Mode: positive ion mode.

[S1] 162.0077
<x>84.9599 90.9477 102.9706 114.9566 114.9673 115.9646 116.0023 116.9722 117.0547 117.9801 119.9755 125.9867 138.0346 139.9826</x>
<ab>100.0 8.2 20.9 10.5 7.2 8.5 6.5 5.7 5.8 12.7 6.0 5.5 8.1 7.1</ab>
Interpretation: Likely inorganic or metal-containing ion. Estimated probability 0.80. tR 0.1 min.

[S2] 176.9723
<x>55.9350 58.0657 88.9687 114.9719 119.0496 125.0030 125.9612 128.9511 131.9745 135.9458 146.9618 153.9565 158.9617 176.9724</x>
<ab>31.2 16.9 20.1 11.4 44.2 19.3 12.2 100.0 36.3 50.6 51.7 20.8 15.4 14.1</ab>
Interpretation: Likely inorganic or metal-containing ion. Estimated probability 0.80. tR 0.1 min.

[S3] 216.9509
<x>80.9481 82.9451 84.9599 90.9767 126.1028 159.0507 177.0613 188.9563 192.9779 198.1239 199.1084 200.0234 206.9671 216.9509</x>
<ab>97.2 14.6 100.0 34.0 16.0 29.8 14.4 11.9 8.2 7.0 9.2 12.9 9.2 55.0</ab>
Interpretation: Likely inorganic or metal-containing ion. This scan alone may not settle the call. Estimated probability 0.78. tR 0.2 min.

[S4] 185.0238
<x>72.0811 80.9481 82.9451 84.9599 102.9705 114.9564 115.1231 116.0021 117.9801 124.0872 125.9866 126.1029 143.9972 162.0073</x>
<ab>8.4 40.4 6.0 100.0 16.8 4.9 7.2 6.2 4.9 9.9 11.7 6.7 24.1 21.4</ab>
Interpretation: Probably not a sample metabolite as such: calcium adduct ion, CaC5H9N2O3+. Estimated probability 0.53. tR 0.2 min.

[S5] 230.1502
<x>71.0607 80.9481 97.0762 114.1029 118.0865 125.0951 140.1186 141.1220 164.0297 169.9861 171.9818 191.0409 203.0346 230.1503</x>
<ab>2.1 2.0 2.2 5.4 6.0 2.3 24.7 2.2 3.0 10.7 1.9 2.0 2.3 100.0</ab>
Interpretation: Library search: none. No confident formula. By mass alone: 140.1186 C7H14N3+, 118.0865 C5H12NO2+, 114.1029 C5H12N3+, 97.0762 C5H9N2+, 71.0607 C3H7N2+. tR 0.2 min.

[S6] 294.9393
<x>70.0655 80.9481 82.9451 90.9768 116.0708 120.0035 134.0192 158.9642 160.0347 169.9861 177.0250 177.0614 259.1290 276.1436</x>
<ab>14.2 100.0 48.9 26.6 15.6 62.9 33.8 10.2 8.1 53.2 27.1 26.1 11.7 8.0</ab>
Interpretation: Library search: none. No confident formula. By mass alone: 70.0655 C4H8N+. tR 0.2 min.

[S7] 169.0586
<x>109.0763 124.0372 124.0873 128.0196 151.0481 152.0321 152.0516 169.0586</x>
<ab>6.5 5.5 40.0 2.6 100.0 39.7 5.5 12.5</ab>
<ann>"" "C4H7NNaO2+ (CH3NO lost)" "" "" "C5H8N2NaO2+ (H2O lost)" "C5H7NNaO3+ (NH3 lost)" "" "C5H10N2NaO3+ (precursor)"</ann>
Interpretation: [M+Na]+ of C5H10N2O3, probably Glutamine, NC(=O)CCC(N)C(=O)O. Likely class: Carboxylic acids and derivatives. Estimated probability 0.82. tR 0.3 min.
Candidates for C5H10N2O3 [M+Na]+, with the chance of each: Glutamine, NC(=O)CCC(N)C(=O)O (82%); other (18%)

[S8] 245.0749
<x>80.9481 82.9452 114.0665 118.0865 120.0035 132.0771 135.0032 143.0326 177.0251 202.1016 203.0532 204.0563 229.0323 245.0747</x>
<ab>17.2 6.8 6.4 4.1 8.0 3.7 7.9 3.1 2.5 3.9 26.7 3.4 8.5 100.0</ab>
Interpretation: Tentative composition C7H14N2NaO6+. tR 0.3 min.

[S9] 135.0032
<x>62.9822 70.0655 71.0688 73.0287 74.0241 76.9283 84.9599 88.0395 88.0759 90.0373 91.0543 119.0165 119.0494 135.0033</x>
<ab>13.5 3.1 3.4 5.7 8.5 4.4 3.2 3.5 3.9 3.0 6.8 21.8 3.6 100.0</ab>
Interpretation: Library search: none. No confident formula. tR 0.3 min.

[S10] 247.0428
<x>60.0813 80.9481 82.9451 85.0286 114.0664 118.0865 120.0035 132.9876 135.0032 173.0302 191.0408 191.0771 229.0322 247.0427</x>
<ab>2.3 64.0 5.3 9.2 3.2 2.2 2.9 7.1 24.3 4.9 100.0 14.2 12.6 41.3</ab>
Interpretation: Tentative composition C7H12NaO8+. The call may need more than this one scan. Some main peaks are unassigned, so the spectrum may be mixed. tR 0.3 min.

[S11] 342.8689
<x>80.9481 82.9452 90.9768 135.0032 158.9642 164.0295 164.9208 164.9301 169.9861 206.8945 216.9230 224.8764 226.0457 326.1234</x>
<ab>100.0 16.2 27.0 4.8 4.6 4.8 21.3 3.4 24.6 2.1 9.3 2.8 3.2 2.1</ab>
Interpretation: Likely inorganic or metal-containing ion. Estimated probability 0.80. tR 0.3 min.

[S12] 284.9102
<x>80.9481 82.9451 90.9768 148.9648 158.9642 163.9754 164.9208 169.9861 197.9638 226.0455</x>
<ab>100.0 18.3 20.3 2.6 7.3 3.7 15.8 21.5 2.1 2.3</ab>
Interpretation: Likely inorganic or metal-containing ion. Estimated probability 0.80. tR 0.3 min.

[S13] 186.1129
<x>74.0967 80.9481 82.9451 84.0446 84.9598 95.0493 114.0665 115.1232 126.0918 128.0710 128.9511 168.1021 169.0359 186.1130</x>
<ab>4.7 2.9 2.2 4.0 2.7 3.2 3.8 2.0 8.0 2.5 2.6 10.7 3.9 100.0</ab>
<ann>"C4H12N+ (C5H4O3 lost)" "" "" "C4H6NO+ (C5H10O2 lost)" "" "C6H7O+ (C3H9NO2 lost)" "" "" "C7H12NO+ (C2H4O2 lost)" "C6H10NO2+ (C3H6O lost)" "" "C9H14NO2+ (H2O lost)" "" "C9H16NO3+ (precursor)"</ann>
Interpretation: Tentative composition C9H16NO3+. Estimated probability 0.81. tR 0.3 min.

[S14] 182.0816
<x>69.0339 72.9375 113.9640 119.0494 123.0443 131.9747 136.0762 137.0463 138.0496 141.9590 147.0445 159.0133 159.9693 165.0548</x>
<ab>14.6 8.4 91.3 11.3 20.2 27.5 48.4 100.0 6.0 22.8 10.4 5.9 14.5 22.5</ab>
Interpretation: The ion is C9H12NO3+. tR 0.3 min.

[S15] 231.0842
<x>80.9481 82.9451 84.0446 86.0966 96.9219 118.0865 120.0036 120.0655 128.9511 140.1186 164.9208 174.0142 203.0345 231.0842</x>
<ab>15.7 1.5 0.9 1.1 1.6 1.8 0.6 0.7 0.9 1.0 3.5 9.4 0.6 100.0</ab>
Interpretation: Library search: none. No confident formula. By mass alone: 84.0446 C4H6NO+. tR 0.3 min.

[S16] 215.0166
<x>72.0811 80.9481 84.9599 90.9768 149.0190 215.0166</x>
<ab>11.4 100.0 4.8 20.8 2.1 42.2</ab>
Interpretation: Likely inorganic or metal-containing ion. Estimated probability 0.80. tR 0.3 min.

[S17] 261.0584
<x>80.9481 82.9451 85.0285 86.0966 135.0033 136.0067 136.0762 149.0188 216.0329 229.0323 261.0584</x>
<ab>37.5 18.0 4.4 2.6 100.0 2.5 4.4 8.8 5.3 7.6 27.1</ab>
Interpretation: Tentative composition C8H14NaO8+. Some main peaks are unassigned, so the spectrum may be mixed. tR 0.4 min.

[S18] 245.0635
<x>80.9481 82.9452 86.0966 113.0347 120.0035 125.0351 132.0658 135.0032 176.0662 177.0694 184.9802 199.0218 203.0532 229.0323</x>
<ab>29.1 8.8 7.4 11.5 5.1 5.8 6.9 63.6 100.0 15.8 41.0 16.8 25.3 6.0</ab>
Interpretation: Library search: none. No confident formula. Neutral losses: C2H2O to 203.0532, C2H6O to 199.0218. By mass alone: 125.0351 C5H5N2O2+, 113.0347 C4H5N2O2+. tR 0.4 min.

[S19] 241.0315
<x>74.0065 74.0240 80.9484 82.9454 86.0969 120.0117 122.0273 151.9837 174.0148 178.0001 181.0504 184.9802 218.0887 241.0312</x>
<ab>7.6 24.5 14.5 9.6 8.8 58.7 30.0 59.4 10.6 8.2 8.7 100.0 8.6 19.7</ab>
<ann>"C2H4NS+ (C4H9NO4S lost)" "C2H4NO2+ (C4H9NO2S2 lost)" "" "" "C5H12N+ (CHNO4S2 lost)" "C3H6NO2S+ (C3H7NO2S lost)" "C3H8NO2S+ (C3H5NO2S lost)" "C3H6NO2S2+ (C3H7NO2 lost)" "" "C5H8NO2S2+ (CH5NO2 lost)" "" "" "" "C6H13N2O4S2+ (precursor)"</ann>
Interpretation: [M+H]+ of C6H12N2O4S2: Cystine, NC(CSSCC(N)C(=O)O)C(=O)O. Likely class: Carboxylic acids and derivatives. Estimated probability 0.92. tR 0.4 min.
Candidates for C6H12N2O4S2 [M+H]+, with the chance of each: Cystine, NC(CSSCC(N)C(=O)O)C(=O)O (92%); other (8%)

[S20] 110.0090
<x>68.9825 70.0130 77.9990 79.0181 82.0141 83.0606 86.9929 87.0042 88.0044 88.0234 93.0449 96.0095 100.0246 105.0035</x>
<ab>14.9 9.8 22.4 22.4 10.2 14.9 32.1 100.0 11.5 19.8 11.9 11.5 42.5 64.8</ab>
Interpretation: Probably not a sample metabolite as such: magnesium adduct ion, MgC3H4NO2+. Estimated probability 0.94. tR 0.4 min.

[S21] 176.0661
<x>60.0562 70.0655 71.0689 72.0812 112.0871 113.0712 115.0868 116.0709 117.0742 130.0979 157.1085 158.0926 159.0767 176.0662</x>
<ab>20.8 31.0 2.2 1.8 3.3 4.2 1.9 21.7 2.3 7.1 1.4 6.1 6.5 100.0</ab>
<ann>"" "C4H8N+ (CH2N2O4 lost)" "" "C4H10N+ (CN2O4 lost)" "" "" "" "" "" "" "" "" "" "C5H10N3O4+ (precursor)"</ann>
Interpretation: Tentative composition C5H10N3O4+. Possibly formed in the source. Estimated probability 0.69. tR 0.4 min.

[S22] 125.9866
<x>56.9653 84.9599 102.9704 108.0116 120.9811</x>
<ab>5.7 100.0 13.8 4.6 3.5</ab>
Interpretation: Probably not a sample metabolite as such: calcium adduct ion, CaC3H4NO2+. Estimated probability 0.65. tR 0.4 min.

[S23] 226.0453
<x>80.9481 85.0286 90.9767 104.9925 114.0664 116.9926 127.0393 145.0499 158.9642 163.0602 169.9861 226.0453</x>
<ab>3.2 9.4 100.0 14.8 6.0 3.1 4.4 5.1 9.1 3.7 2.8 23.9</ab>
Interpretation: Likely inorganic or metal-containing ion. Estimated probability 0.80. tR 0.4 min.

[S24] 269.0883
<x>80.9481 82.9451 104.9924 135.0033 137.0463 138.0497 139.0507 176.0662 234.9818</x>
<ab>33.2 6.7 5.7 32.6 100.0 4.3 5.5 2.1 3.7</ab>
<ann>"" "" "" "C2H3N2O5+ (C8H10N2 lost)" "C5H5N4O+ (C5H8O4 lost)" "" "C6H7N2O2+ (C4H6N2O3 lost)" "" ""</ann>
Interpretation: [M+H]+ of C10H12N4O5; best candidate, uncertain: Inosine, O=c1nc[nH]c2c1ncn2C1OC(CO)C(O)C1O. Likely class: Purine nucleosides. Estimated probability 0.65. tR 0.4 min.
Candidates for C10H12N4O5 [M+H]+, with the chance of each: Inosine, O=c1nc[nH]c2c1ncn2C1OC(CO)C(O)C1O (65%); Allopurinol riboside, OCC1OC(n2ncc3c(O)ncnc32)C(O)C1O (9%); other (26%)

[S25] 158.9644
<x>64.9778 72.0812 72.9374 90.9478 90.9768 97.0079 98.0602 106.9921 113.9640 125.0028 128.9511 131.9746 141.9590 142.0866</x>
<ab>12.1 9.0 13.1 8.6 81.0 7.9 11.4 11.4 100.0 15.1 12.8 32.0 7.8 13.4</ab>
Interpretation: Likely inorganic or metal-containing ion. Estimated probability 0.80. tR 0.4 min.

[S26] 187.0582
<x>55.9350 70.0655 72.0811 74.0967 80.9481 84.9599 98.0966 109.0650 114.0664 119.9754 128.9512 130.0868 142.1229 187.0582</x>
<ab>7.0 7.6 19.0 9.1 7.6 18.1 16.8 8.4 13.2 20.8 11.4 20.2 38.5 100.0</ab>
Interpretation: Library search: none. No confident formula. By mass alone: 114.0664 C4H8N3O+. tR 0.4 min.

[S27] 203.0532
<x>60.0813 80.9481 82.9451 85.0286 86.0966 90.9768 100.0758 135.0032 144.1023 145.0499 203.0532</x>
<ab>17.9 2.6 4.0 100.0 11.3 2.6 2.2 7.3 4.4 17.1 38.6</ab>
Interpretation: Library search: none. No confident formula. By mass alone: 85.0286 C4H5O2+. tR 0.4 min.

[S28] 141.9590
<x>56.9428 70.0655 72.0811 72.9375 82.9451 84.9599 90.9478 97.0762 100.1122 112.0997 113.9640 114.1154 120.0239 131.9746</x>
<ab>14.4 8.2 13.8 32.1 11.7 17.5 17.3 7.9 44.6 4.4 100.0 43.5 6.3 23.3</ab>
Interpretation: Likely inorganic or metal-containing ion. Estimated probability 0.80. tR 0.4 min.

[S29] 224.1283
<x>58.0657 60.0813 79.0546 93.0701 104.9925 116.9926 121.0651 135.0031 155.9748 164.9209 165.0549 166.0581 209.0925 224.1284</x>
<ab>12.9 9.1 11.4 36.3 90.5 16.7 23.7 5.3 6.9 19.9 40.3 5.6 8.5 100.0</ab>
<ann>"C3H8N+ (C9H10O3 lost)" "C3H10N+ (C9H8O3 lost)" "C6H7+ (C6H11NO3 lost)" "C7H9+ (C5H9NO3 lost)" "" "" "C8H9O+ (C4H9NO2 lost)" "" "" "" "C9H9O3+ (C3H9N lost)" "" "" "C12H18NO3+ (precursor)"</ann>
Interpretation: Tentative composition C12H18NO3+. Estimated probability 0.57. tR 0.4 min.

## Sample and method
Sample origin: Homo sapiens
Instrument: Q Exactive
This injection: material: serum
Data set: U19 T1000 Serum Untargeted Metabolomics
Tags: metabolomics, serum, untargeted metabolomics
